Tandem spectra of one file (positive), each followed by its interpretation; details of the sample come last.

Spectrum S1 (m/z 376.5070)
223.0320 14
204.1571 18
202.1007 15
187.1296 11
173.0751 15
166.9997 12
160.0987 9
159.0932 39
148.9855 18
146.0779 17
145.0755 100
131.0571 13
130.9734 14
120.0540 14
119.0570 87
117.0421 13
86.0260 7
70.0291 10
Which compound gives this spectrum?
Low-mass fragments fit 145.0755 C9H9N2+, 70.0291 C3H4NO+. Eluted at 5.4 min.

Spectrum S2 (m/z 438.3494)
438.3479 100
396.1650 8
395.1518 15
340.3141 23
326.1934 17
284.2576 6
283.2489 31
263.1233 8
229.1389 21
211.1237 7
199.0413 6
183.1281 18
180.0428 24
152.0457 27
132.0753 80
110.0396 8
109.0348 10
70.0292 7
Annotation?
Low-mass fragments fit 152.0457 C6H6N3O2+, 70.0292 C3H4NO+. Eluted at 5.6 min.

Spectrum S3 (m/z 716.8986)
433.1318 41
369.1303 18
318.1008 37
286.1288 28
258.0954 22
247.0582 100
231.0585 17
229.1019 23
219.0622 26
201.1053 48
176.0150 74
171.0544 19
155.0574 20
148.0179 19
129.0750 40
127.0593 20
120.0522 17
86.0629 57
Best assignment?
Unknown. Eluted at 9.4 min.

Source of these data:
Study organism: Skin microbe isolates
Acquired on: impact HD
Sample: material: culture extract of skin isolate; setting: human skin isolate; medium: TSB; extract: SPE HLB, 100% MeOH elution
Project: Human Skin Microbiome Isolates
Repository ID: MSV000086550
